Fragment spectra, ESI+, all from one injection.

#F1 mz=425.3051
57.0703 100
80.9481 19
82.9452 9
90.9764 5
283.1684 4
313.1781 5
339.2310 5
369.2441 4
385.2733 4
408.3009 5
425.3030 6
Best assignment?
Best ion formula, uncertain: C21H46O6P+. This scan alone may not settle the call. Confidence 0.62. Retention time: 334 s.
Assigned peaks: 57.0703: C4H9+; 283.1684: C12H28O5P+; 313.1781: C13H30O6P+; 339.2310: C16H36O5P+; 425.3030: C21H46O6P+ precursor

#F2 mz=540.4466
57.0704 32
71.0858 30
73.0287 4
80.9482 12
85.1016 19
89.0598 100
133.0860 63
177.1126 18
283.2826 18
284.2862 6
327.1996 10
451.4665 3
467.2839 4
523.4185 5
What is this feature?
[M+NH4]+ of C28H58O8; a weak lead is CCCCCCCCCCCCCCOCCOCCOCCOCCOCCOCCOCCO or something close to it. Likely class: Organooxygen compounds. Confidence 0.61. Retention time: 325 s.
Chance of each structure for C28H58O8 [M+NH4]+: 61% CCCCCCCCCCCCCCOCCOCCOCCOCCOCCOCCOCCO; 39% something else
Assigned peaks: 57.0704: C4H9+; 71.0858: C5H11+; 85.1016: C6H13+; 327.1996: C14H31O8+; 523.4185: C28H59O8+

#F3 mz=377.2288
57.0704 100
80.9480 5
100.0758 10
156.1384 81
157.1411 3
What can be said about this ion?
Fragments with one fitting formula: 57.0704 C4H9+. Candidate ion formulas, none certain: C17H33N2O7+ 0.20. Retention time: 332 s.

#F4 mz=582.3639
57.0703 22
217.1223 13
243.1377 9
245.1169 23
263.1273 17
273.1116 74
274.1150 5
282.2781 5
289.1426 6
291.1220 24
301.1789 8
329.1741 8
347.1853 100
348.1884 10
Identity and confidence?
Ion C31H52NO9+, likely [M+NH4]+ of C31H48O9; structure open. This ion alone may not settle the call. Confidence 0.90. Retention time: 338 s.
Assigned peaks: 57.0703: C4H9+; 217.1223: C14H17O2+; 243.1377: C16H19O2+; 245.1169: C15H17O3+; 263.1273: C15H19O4+; 273.1116: C16H17O4+; 282.2781: C18H36NO+; 289.1426: C17H21O4+; 291.1220: C16H19O5+; 301.1789: C19H25O3+; 347.1853: C20H27O5+

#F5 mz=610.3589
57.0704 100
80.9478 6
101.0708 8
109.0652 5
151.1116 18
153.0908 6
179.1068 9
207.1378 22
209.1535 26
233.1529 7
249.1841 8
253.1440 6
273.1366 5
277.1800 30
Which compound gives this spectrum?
Ion C32H52NO10+, likely [M+NH4]+ of C32H48O10; structure open. Confidence 0.82. Retention time: 326 s.
Assigned peaks: 57.0704: C4H9+; 109.0652: C7H9O+; 151.1116: C10H15O+; 153.0908: C9H13O2+; 179.1068: C11H15O2+; 207.1378: C13H19O2+; 209.1535: C13H21O2+; 233.1529: C15H21O2+; 249.1841: C16H25O2+; 253.1440: C14H21O4+; 277.1800: C17H25O3+

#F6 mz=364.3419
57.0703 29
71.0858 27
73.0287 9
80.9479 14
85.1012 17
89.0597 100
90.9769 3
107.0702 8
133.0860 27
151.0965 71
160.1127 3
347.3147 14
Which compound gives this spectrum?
[M+NH4]+ of C20H42O4; a weak lead is 2-[2-(2-tetradecoxyethoxy)ethoxy]ethanol, CCCCCCCCCCCCCCOCCOCCOCCO or something close to it. Likely class: Organooxygen compounds. Confidence 0.58. Retention time: 329 s.
Chance of each structure for C20H42O4 [M+NH4]+: 58% 2-[2-(2-tetradecoxyethoxy)ethoxy]ethanol, CCCCCCCCCCCCCCOCCOCCOCCO; 42% something else
Assigned peaks: 57.0703: C4H9+; 71.0858: C5H11+; 73.0287: C3H5O2+; 85.1012: C6H13+; 107.0702: C4H11O3+; 151.0965: C6H15O4+; 347.3147: C20H43O4+

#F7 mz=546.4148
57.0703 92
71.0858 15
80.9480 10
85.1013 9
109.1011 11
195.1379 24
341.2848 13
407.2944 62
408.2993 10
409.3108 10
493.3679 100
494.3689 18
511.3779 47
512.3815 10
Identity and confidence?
Ion C33H56NO5+, likely [M+NH4]+ of C33H52O5; structure open. Confidence 0.84. Retention time: 330 s.
Assigned peaks: 57.0703: C4H9+; 71.0858: C5H11+; 85.1013: C6H13+; 109.1011: C8H13+; 195.1379: C12H19O2+; 341.2848: C24H37O+; 493.3679: C33H49O3+; 511.3779: C33H51O4+

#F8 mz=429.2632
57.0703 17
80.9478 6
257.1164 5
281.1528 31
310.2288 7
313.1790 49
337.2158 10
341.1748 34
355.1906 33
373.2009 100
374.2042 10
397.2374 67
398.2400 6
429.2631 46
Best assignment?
Ion C26H37O5+, likely [M+H]+ of C26H36O5; structure open. Confidence 0.88. Retention time: 335 s.
Assigned peaks: 57.0703: C4H9+; 257.1164: C16H17O3+; 281.1528: C19H21O2+; 313.1790: C20H25O3+; 337.2158: C23H29O2+; 341.1748: C21H25O4+; 355.1906: C22H27O4+; 373.2009: C22H29O5+; 397.2374: C25H33O4+; 429.2631: C26H37O5+ precursor

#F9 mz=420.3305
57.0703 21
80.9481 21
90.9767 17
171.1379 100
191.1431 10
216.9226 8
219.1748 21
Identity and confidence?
Likely Triethylene glycol bis(2-ethylhexanoate), CCCCC(CC)C(=O)OCCOCCOCCOC(=O)C(CC)CCCC (C22H42O6, [M+NH4]+). Confidence 0.80. Retention time: 328 s.
Chance of each structure for C22H42O6 [M+NH4]+: 80% Triethylene glycol bis(2-ethylhexanoate), CCCCC(CC)C(=O)OCCOCCOCCOC(=O)C(CC)CCCC; 20% something else
Assigned peaks: 57.0703: C4H9+ (*CCCC); 171.1379: C10H19O2+ (*CCOC(=O)C(CC)CCCC); 191.1431: C13H19O+; 219.1748: C15H23O+

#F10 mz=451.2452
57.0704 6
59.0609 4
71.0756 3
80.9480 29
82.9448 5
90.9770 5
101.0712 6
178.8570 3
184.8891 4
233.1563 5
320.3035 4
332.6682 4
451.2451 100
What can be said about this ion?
The ion is C26H36NaO5+. This ion alone may not settle the call. Retention time: 336 s.

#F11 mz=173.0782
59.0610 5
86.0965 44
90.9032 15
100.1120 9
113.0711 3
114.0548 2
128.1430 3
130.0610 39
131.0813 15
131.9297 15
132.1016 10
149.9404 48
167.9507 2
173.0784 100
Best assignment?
Fragments with one fitting formula: 131.0813 C5H11N2O2+, 113.0711 C5H9N2O+. Retention time: 335 s.

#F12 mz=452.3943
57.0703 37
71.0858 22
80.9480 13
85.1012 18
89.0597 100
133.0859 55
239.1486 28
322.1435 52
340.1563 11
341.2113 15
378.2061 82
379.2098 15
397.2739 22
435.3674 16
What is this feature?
Ion C24H54NO6+, likely [M+NH4]+ of C24H50O6; structure open. Likely class: Organooxygen compounds. Confidence 0.74. Retention time: 327 s.
Chance of each structure for C24H50O6 [M+NH4]+: 38% CCCCCCCCCCCCCCOCCOCCOCCOCCOCCO; 7% CCCCCCCCCCOCCOCCOCCOCCOCCOCCCC; 3% CCCCCCCCOCCOCCOCCOCCOCCOCCCCCC; 52% something else
Assigned peaks: 57.0703: C4H9+; 71.0858: C5H11+; 85.1012: C6H13+; 239.1486: C10H23O6+; 435.3674: C24H51O6+

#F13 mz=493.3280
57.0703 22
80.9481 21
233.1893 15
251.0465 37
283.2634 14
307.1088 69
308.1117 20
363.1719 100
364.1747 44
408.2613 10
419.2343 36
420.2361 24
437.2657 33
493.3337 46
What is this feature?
The ion is C30H46NaO4+. This ion alone may not settle the call. Much of the strong signal is not assigned to this ion. Retention time: 337 s.

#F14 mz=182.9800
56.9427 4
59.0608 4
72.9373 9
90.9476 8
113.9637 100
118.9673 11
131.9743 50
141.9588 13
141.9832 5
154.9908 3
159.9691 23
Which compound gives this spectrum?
Likely inorganic or metal-containing ion. Confidence 0.80. Retention time: 336 s.

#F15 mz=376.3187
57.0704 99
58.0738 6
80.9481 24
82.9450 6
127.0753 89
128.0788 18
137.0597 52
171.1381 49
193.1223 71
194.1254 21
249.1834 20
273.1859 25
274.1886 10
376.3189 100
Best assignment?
Best ion formula, uncertain: C22H43NNaO2+. This ion alone may not settle the call. Confidence 0.88. Retention time: 327 s.
Assigned peaks: 57.0704: C4H9+; 127.0753: C7H11O2+; 171.1381: C10H19O2+; 249.1834: C14H26NaO2+; 376.3189: C22H43NNaO2+ precursor

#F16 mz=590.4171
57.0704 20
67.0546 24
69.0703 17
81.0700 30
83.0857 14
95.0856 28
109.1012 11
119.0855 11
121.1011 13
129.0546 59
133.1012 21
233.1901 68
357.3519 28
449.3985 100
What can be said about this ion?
Best ion formula, uncertain: C31H61NO7P+. Likely class: Glycerophospholipids. Confidence 0.90. Retention time: 329 s.
Assigned peaks: 57.0704: C4H9+; 67.0546: C5H7+; 69.0703: C5H9+; 81.0700: C6H9+; 83.0857: C6H11+; 95.0856: C7H11+; 109.1012: C8H13+; 119.0855: C9H11+; 121.1011: C9H13+; 129.0546: C6H9O3+; 133.1012: C10H13+; 233.1901: C16H25O+; 357.3519: C26H45+; 449.3985: C29H53O3+

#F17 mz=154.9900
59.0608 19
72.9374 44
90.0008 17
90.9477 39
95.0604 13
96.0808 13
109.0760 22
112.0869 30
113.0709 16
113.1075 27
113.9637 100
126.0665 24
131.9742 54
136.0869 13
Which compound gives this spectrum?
Probably not a sample metabolite as such: iron adduct ion, FeC4H7N2O+. This scan alone may not settle the call. Confidence 0.92. Retention time: 335 s.

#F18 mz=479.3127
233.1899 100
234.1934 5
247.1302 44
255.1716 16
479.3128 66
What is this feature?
Ion C29H44NaO4+, likely [M+Na]+ of C29H44O4; structure open. This scan alone may not settle the call. Confidence 0.81. Retention time: 330 s.
Assigned peaks: 233.1899: C16H25O+; 247.1302: C13H20NaO3+; 255.1716: C16H24NaO+; 479.3128: C29H44NaO4+ precursor

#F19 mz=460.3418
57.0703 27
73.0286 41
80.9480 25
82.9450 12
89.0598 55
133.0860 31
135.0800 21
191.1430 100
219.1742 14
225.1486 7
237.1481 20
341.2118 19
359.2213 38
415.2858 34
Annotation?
Best ion formula, uncertain: C28H46NO4+. Confidence 0.78. Retention time: 334 s.
Assigned peaks: 57.0703: C4H9+; 73.0286: C3H5O2+; 135.0800: C9H11O+; 191.1430: C13H19O+; 219.1742: C15H23O+; 225.1486: C13H21O3+; 237.1481: C14H21O3+; 359.2213: C22H31O4+; 415.2858: C26H39O4+

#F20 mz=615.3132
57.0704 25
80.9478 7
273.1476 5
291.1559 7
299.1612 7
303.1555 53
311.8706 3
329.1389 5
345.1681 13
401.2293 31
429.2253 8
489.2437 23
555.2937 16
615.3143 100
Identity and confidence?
Best ion formula, uncertain: C32H48NaO10+. Confidence 0.69. Retention time: 325 s.
Assigned peaks: 57.0704: C4H9+; 291.1559: C15H24NaO4+; 299.1612: C17H24NaO3+; 303.1555: C16H24NaO4+; 329.1389: C19H21O5+; 401.2293: C22H34NaO5+; 489.2437: C25H38NaO8+; 555.2937: C30H44NaO8+; 615.3143: C32H48NaO10+ precursor

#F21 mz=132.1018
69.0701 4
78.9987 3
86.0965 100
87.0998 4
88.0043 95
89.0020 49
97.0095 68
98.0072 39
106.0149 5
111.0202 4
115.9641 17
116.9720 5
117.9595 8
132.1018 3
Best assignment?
[M+H]+ of C6H13NO2; a weak lead is Leucine, CC(C)CC(N)C(=O)O or something close to it. Much of the strong signal is not assigned to this ion. Retention time: 337 s.

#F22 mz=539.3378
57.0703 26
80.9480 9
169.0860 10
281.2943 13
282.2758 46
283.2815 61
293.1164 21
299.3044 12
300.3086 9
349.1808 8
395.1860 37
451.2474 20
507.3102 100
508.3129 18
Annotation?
Best ion formula, uncertain: C31H48NaO6+. This scan alone may not settle the call. Retention time: 327 s.

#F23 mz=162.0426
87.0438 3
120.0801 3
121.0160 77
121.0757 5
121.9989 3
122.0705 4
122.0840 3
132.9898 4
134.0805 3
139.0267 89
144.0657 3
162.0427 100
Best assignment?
Probably not a sample metabolite as such: calcium adduct ion, CaC2H10N4O2+. Confidence 0.67. Retention time: 333 s.

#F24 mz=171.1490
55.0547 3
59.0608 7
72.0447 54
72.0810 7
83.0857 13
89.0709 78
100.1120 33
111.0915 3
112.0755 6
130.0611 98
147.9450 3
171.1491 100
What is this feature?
Ion C9H19N2O+, likely [M+H]+ of C9H18N2O; structure open. Confidence 0.91. Retention time: 337 s.
Assigned peaks: 59.0608: C2H7N2+; 72.0447: C3H6NO+; 72.0810: C4H10N+; 83.0857: C6H11+; 89.0709: C3H9N2O+; 100.1120: C6H14N+; 112.0755: C6H10NO+; 171.1491: C9H19N2O+ precursor

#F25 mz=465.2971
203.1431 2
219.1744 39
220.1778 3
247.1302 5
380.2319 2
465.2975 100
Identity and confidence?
Best ion formula, uncertain: C28H42NaO4+. Confidence 0.62. Retention time: 326 s.
Assigned peaks: 203.1431: C14H19O+; 219.1744: C15H23O+; 247.1302: C13H20NaO3+; 465.2975: C28H42NaO4+ precursor

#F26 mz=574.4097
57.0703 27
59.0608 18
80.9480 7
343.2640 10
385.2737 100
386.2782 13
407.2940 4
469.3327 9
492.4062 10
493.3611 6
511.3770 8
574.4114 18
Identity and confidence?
Fragments with one fitting formula: 59.0608 C2H7N2+, 57.0703 C4H9+. Retention time: 334 s.

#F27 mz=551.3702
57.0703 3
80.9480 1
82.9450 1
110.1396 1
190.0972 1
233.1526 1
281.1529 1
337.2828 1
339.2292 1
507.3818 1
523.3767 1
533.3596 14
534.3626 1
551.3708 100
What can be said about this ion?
Ion C33H52NaO5+, likely [M+Na]+ of C33H52O5; structure open. This ion alone may not settle the call. Confidence 0.78. Retention time: 330 s.
Assigned peaks: 57.0703: C4H9+; 339.2292: C21H32NaO2+; 507.3818: C32H52NaO3+; 523.3767: C32H52NaO4+; 533.3596: C33H50NaO4+; 551.3708: C33H52NaO5+ precursor

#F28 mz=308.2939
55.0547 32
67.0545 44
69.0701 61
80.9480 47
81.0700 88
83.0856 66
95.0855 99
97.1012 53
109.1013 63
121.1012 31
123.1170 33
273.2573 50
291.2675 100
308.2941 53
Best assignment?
Ion C20H38NO+, likely [M+H]+ of C20H37NO; structure open. Confidence 0.86. Retention time: 328 s.
Assigned peaks: 55.0547: C4H7+; 67.0545: C5H7+; 69.0701: C5H9+; 81.0700: C6H9+; 83.0856: C6H11+; 95.0855: C7H11+; 97.1012: C7H13+; 109.1013: C8H13+; 121.1012: C9H13+; 123.1170: C9H15+; 273.2573: C20H33+; 291.2675: C20H35O+; 308.2941: C20H38NO+ precursor

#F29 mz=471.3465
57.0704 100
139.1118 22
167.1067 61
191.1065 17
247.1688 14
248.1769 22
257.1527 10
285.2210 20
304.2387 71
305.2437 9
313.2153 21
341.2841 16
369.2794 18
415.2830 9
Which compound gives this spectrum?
Ion C30H47O4+, likely [M+H]+ of C30H46O4; structure open. Confidence 0.85. Retention time: 336 s.
Assigned peaks: 57.0704: C4H9+; 139.1118: C9H15O+; 167.1067: C10H15O2+; 191.1065: C12H15O2+; 247.1688: C16H23O2+; 248.1769: C16H24O2+•; 257.1527: C17H21O2+; 285.2210: C20H29O+; 304.2387: C20H32O2+•; 313.2153: C21H29O2+; 341.2841: C24H37O+; 369.2794: C25H37O2+; 415.2830: C26H39O4+

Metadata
Source given for the study: environmental samples
Instrument: Q Exactive
Preparation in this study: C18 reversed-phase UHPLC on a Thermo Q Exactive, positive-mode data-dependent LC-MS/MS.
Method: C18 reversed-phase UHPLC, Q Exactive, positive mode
Dataset: EMP 500 Metabolomics
